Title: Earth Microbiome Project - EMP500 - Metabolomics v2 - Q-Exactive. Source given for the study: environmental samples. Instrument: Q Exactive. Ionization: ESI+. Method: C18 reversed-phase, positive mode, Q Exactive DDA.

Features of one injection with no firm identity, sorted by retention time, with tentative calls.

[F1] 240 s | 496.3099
1) 357.806: 2
2) 396.325: 7 [C27H42NO+]
3) 398.341: 69 [C27H44NO+]
4) 414.335: 18
5) 416.351: 84 [C27H46NO2+]
6) 417.357: 2
7) 496.308: 100 [precursor]
-> Tentative composition C27H46NO5S+. Likely class: Steroids and steroid derivatives.
Possible structures for C27H45NO5S [M+H]+ (probability): CC(C)CCCC(C)C1CCC2C3CC(=NO)C4=CC(OS(=O)(=O)O)CCC4(C)C3CCC12C: 0.10; CC1CCC2C(C)C3CCC4C(CC5C4CC(O)C4CC(OS(=O)(=O)O)CCC45C)C3CN2C1 (in silico): 0.05; none of these: 0.85

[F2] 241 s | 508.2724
1) 410.305: 100 [C27H40NO2+]
2) 411.309: 2
3) 428.315: 12 [C27H42NO3+]
4) 508.272: 42 [precursor]
-> Tentative composition C27H42NO6S+.

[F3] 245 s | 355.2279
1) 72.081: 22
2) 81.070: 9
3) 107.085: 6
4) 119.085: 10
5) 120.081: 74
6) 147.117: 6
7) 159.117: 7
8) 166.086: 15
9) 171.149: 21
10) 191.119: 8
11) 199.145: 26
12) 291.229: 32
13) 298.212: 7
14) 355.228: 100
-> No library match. No formula scored well. Fragments with one fitting formula: 159.117 C12H15+, 147.117 C11H15+, 120.081 C8H10N+, 119.085 C9H11+, 107.085 C8H11+, 81.070 C6H9+, 72.081 C4H10N+.

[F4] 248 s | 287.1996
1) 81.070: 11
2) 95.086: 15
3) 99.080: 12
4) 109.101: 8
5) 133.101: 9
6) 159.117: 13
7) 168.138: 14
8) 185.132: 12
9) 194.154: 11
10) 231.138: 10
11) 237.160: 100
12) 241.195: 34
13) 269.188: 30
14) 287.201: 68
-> The ion is C19H27O2+. May be an in-source fragment.

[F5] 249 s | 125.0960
1) 55.018: 10 [C3H3O+]
2) 55.055: 69 [C4H7+]
3) 67.055: 10 [C5H7+]
4) 69.034: 8 [C4H5O+]
5) 69.070: 17 [C5H9+]
6) 79.054: 20 [C6H7+]
7) 81.070: 31 [C6H9+]
8) 83.049: 9 [C5H7O+]
9) 83.086: 8 [C6H11+]
10) 84.960: 47
11) 97.101: 29 [C7H13+]
12) 102.970: 12
13) 107.085: 17 [C8H11+]
14) 125.096: 100 [precursor]
-> C8H13O+; most likely C8H12O as [M+H]+. No structure assigned.

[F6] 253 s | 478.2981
1) 380.331: 100 [C27H42N+]
2) 398.341: 38 [C27H44NO+]
3) 478.298: 57 [precursor]
-> Tentative composition C27H44NO4S+.

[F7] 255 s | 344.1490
1) 93.070: 7 [C7H9+]
2) 121.065: 76 [C8H9O+]
3) 148.076: 7 [C9H10NO+]
4) 178.086: 5 [C10H12NO2+]
5) 180.102: 30 [C10H14NO2+]
6) 192.065: 14 [C10H10NO3+]
7) 206.081: 100 [C11H12NO3+]
8) 224.092: 18 [C11H14NO4+]
9) 262.218: 4
10) 280.226: 3
11) 308.260: 5
12) 308.294: 14
13) 326.304: 13
14) 344.149: 70 [precursor]
-> C19H22NO5+; most likely C19H21NO5 as [M+H]+. No structure assigned.
Possible structures for C19H21NO5 [M+H]+ (probability): CCc1cncc(C(=O)OC)c1CC(=O)OCCc1ccc(O)cc1: 0.28; none of these: 0.72

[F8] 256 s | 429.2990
1) 81.070: 45 [C6H9+]
2) 95.085: 44 [C7H11+]
3) 101.060: 70 [C5H9O2+]
4) 107.085: 59 [C8H11+]
5) 145.101: 54 [C11H13+]
6) 147.116: 43 [C11H15+]
7) 157.101: 54 [C12H13+]
8) 159.117: 55 [C12H15+]
9) 165.091: 46 [C10H13O2+]
10) 253.195: 49 [C19H25+]
11) 269.190: 62 [C19H25O+]
12) 271.204: 67
13) 393.279: 55 [C27H37O2+]
14) 411.290: 100 [C27H39O3+]
-> Tentative composition C27H41O4+.

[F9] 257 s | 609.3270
1) 69.066: 5
2) 124.076: 7 [C7H10NO+]
3) 164.070: 9 [C9H10NO2+]
4) 167.209: 4
5) 180.102: 100 [C10H14NO2+]
6) 212.216: 5
7) 287.139: 6 [C16H19N2O3+]
8) 289.759: 5
9) 303.170: 36 [C17H23N2O3+]
10) 317.150: 8 [C17H21N2O4+]
11) 403.100: 4
12) 466.236: 6 [C31H32NO3+]
13) 484.246: 14 [C28H36O7+•]
14) 572.564: 4
-> C33H45N4O7+; most likely C33H44N4O7 as [M+H]+. No structure assigned. Likely class: Tetrapyrroles and derivatives.
Possible structures for C33H44N4O7 [M+H]+ (probability): CCC1=C(C)C(Cc2[nH]c(Cc3[nH]c(CC4NC(=O)C(C)=C4CCO)c(C)c3CCC(=O)O)c(CCC(=O)O)c2C)NC1=O: 0.30; CC=C1C(=O)NC(Cc2[nH]c(Cc3[nH]c(=CC4NC(=O)C(C)C4CC)c(=CO)c3CCC(=O)O)c(CCC(=O)O)c2C)C1C: 0.04; CCC1C(=O)NC(Cc2[nH]c(Cc3[nH]c(C=C4NC(=O)C(C)C4CC)c(C)c3CCC(=O)O)c(CCC(=O)O)c2C)C1=CO: 0.04; none of these: 0.62

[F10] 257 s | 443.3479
1) 84.081: 36 [C5H10N+]
2) 95.085: 5 [C7H11+]
3) 109.101: 5 [C8H13+]
4) 119.085: 4
5) 121.101: 4
6) 130.086: 19 [C6H12NO2+]
7) 158.117: 4 [C8H16NO2+]
8) 173.096: 4 [C12H13O+]
9) 224.164: 5 [C13H22NO2+]
10) 242.176: 6 [C13H24NO3+]
11) 270.169: 6 [C14H24NO4+]
12) 287.196: 100 [C14H27N2O4+]
13) 287.228: 6
14) 443.353: 16 [precursor]
-> Tentative composition C24H47N2O5+. This ion alone may not settle the call.

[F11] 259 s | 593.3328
1) 126.091: 2
2) 164.071: 2
3) 180.102: 4
4) 271.144: 3
5) 285.159: 8 [C17H21N2O2+]
6) 301.154: 3
7) 325.153: 2
8) 343.165: 39 [C19H23N2O4+]
9) 344.173: 100 [C19H24N2O4+•]
10) 345.175: 2
11) 468.248: 14 [C26H34N3O5+]
12) 469.254: 3
13) 593.334: 10 [precursor]
-> C33H45N4O6+; most likely C33H44N4O6 as [M+H]+. No structure assigned. Likely class: Tetrapyrroles and derivatives.
Possible structures for C33H44N4O6 [M+H]+ (probability): CCC1=C(C)C(Cc2[nH]c(C=C3N=C(CC4NC(=O)C(C)C4CC)C(C)=C3CCC(=O)O)c(CCC(=O)O)c2C)NC1=O (in silico): 0.16; none of these: 0.84

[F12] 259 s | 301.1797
1) 81.070: 53 [C6H9+]
2) 93.070: 49 [C7H9+]
3) 95.086: 71 [C7H11+]
4) 107.085: 53 [C8H11+]
5) 109.101: 44 [C8H13+]
6) 121.101: 34
7) 133.101: 37 [C10H13+]
8) 135.117: 35
9) 147.117: 35 [C11H15+]
10) 227.179: 42 [C17H23+]
11) 229.195: 60 [C17H25+]
12) 273.185: 79 [C18H25O2+]
13) 283.242: 82
14) 301.180: 100 [precursor]
-> The ion is C19H25O3+.

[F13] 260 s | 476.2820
1) 136.077: 2
2) 378.315: 100 [C27H40N+]
3) 396.326: 44 [C27H42NO+]
4) 476.283: 66 [precursor]
-> Tentative composition C27H42NO4S+. This scan alone may not settle the call.

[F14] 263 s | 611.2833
1) 121.065: 70 [C8H9O+]
2) 161.060: 14 [C10H9O2+]
3) 175.039: 28 [C10H7O3+]
4) 177.055: 32 [C10H9O3+]
5) 180.102: 97 [C10H14NO2+]
6) 278.138: 11 [C15H20NO4+]
7) 294.052: 95
8) 311.091: 24
9) 311.137: 13 [C16H20N2NaO3+]
10) 337.071: 100 [C19H13O6+]
11) 370.188: 16 [C22H25N3NaO+]
12) 428.194: 19 [C24H27N3NaO3+]
13) 474.154: 37
14) 611.283: 23 [precursor]
-> C33H40N4NaO6+; most likely C33H40N4O6 as [M+Na]+. No structure assigned. This scan alone may not settle the call.

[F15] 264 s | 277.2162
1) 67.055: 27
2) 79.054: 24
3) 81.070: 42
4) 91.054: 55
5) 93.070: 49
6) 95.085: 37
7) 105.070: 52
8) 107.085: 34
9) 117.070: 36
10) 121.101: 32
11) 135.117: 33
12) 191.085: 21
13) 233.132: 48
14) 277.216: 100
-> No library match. No formula scored well. Fragments with one fitting formula: 117.070 C9H9+, 107.085 C8H11+, 105.070 C8H9+, 95.085 C7H11+, 93.070 C7H9+, 91.054 C7H7+, 81.070 C6H9+, 79.054 C6H7+, 67.055 C5H7+.

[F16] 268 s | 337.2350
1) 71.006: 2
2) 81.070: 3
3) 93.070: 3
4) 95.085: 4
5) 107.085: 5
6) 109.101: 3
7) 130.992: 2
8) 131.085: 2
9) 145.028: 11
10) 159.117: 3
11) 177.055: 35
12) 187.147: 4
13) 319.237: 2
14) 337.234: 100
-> Tentative composition C18H34NaO4+. This ion alone may not settle the call.

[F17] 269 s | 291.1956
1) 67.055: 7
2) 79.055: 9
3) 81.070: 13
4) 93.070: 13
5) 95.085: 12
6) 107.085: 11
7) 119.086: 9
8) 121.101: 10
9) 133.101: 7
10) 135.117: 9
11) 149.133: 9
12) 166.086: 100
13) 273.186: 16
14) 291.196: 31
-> The ion is C18H27O3+.

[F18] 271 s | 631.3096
1) 85.909: 7
2) 157.883: 8
3) 165.185: 7
4) 213.940: 7
5) 295.141: 19 [C16H20N2NaO2+]
6) 313.152: 100 [C16H22N2NaO3+]
7) 315.167: 72 [C16H24N2NaO3+]
8) 631.309: 10 [precursor]
-> Tentative composition C33H44N4NaO7+.

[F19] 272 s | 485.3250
1) 81.070: 38 [C6H9+]
2) 95.086: 41 [C7H11+]
3) 107.085: 45 [C8H11+]
4) 119.085: 48 [C9H11+]
5) 121.101: 59
6) 133.101: 39 [C10H13+]
7) 145.101: 52 [C11H13+]
8) 147.117: 40 [C11H15+]
9) 159.117: 56 [C12H15+]
10) 163.148: 39 [C12H19+]
11) 173.133: 100 [C13H17+]
12) 187.148: 47 [C14H19+]
13) 201.163: 61 [C15H21+]
14) 467.316: 44 [C30H43O4+]
-> C30H45O5+; most likely C30H44O5 as [M+H]+. No structure assigned.

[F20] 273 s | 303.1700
1) 124.076: 8 [C7H10NO+]
2) 148.076: 7 [C9H10NO+]
3) 166.086: 14 [C9H12NO2+]
4) 174.091: 3
5) 180.102: 11 [C10H14NO2+]
6) 226.122: 2
7) 228.125: 3
8) 230.141: 6
9) 243.149: 100 [C15H19N2O+]
10) 257.190: 2
11) 267.149: 3
12) 285.159: 6 [C17H21N2O2+]
13) 288.145: 3
14) 303.169: 100 [precursor]
-> [M+H]+ of C17H22N2O3; a weak lead is CCC1=C(C)C(=O)NC1=Cc1[nH]c(C)c(CCC(=O)O)c1C or something close to it.
Possible structures for C17H22N2O3 [M+H]+ (probability): CCC1=C(C)C(=O)NC1=Cc1[nH]c(C)c(CCC(=O)O)c1C: 0.29; CCC1=C(CC)C(=Cc2[nH]cc(CCC(=O)O)c2C)NC1=O: 0.05; CCC1=C(C)C(=O)NC1=Cc1cc(C)c(CCCC(=O)O)[nH]1: 0.04; none of these: 0.62

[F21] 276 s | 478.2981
1) 62.060: 5 [C2H8NO+]
2) 152.057: 3
3) 159.117: 2
4) 380.331: 100 [C27H42N+]
5) 398.342: 35 [C27H44NO+]
6) 442.333: 4
7) 458.802: 2
8) 478.299: 49 [precursor]
-> Tentative composition C27H44NO4S+.

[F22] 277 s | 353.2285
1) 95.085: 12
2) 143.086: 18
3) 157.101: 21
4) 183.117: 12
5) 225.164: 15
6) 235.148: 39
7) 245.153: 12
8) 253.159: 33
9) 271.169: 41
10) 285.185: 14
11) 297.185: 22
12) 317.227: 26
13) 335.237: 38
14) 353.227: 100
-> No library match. No formula scored well. Fragments with one fitting formula: 157.101 C12H13+, 143.086 C11H11+, 95.085 C7H11+.

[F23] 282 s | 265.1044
1) 67.054: 19 [C5H7+]
2) 79.054: 14 [C6H7+]
3) 81.070: 37 [C6H9+]
4) 93.070: 22 [C7H9+]
5) 95.085: 37 [C7H11+]
6) 107.086: 14 [C8H11+]
7) 109.101: 19 [C8H13+]
8) 121.101: 30
9) 133.101: 20 [C10H13+]
10) 135.117: 16
11) 147.117: 24 [C11H15+]
12) 229.195: 14
13) 247.206: 24
14) 265.105: 100 [precursor]
-> Tentative composition C12H18NaO5+.

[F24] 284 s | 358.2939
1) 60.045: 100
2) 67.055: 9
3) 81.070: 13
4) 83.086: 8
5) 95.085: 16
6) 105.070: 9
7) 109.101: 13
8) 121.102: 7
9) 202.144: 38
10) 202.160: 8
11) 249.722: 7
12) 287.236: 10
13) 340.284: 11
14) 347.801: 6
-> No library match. No formula scored well. Precursor loses H2O to 340.284. Fragments with one fitting formula: 109.101 C8H13+, 105.070 C8H9+, 95.085 C7H11+, 83.086 C6H11+, 81.070 C6H9+, 67.055 C5H7+, 60.045 C2H6NO+.

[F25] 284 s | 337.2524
1) 81.070: 20 [C6H9+]
2) 93.070: 20 [C7H9+]
3) 95.085: 26 [C7H11+]
4) 105.070: 15 [C8H9+]
5) 119.086: 16 [C9H11+]
6) 157.101: 16 [C12H13+]
7) 159.117: 15 [C12H15+]
8) 183.117: 16 [C14H15+]
9) 187.111: 20 [C13H15O+]
10) 209.132: 89 [C16H17+]
11) 211.148: 17 [C16H19+]
12) 223.148: 19 [C17H19+]
13) 227.143: 42 [C16H19O+]
14) 319.242: 100 [C24H31+]
-> Tentative composition C24H33O+. This scan alone may not settle the call.

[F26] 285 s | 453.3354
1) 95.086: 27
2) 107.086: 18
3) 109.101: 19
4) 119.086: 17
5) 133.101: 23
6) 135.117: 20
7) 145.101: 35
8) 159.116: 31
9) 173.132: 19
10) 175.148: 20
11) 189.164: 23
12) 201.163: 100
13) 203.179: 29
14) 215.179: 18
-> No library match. No formula scored well. Fragments with one fitting formula: 173.132 C13H17+, 145.101 C11H13+, 133.101 C10H13+, 119.086 C9H11+, 109.101 C8H13+, 107.086 C8H11+, 95.086 C7H11+.

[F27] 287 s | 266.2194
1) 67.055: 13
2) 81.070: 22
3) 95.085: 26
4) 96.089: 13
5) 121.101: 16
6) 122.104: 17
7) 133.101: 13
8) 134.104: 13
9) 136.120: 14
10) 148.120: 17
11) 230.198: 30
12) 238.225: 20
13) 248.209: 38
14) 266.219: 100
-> The ion is C17H29O2+. What was isolated is the M+1 isotope of that ion.

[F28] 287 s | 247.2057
1) 67.055: 16 [C5H7+]
2) 79.054: 13 [C6H7+]
3) 81.070: 19 [C6H9+]
4) 93.070: 16 [C7H9+]
5) 95.086: 24 [C7H11+]
6) 107.085: 19 [C8H11+]
7) 119.085: 12 [C9H11+]
8) 121.101: 37
9) 124.087: 52
10) 133.101: 17 [C10H13+]
11) 135.117: 23
12) 147.117: 19 [C11H15+]
13) 229.195: 28 [C17H25+]
14) 247.206: 100 [precursor]
-> The ion is C17H27O+.

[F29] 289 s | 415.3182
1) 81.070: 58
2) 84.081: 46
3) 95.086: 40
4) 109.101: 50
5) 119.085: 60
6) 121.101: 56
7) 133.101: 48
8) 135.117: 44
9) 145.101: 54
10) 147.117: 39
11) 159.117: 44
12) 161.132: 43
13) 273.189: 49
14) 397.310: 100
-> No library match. No formula scored well. Fragments with one fitting formula: 161.132 C12H17+, 159.117 C12H15+, 147.117 C11H15+, 145.101 C11H13+, 133.101 C10H13+, 119.085 C9H11+, 109.101 C8H13+, 95.086 C7H11+, 84.081 C5H10N+, 81.070 C6H9+.
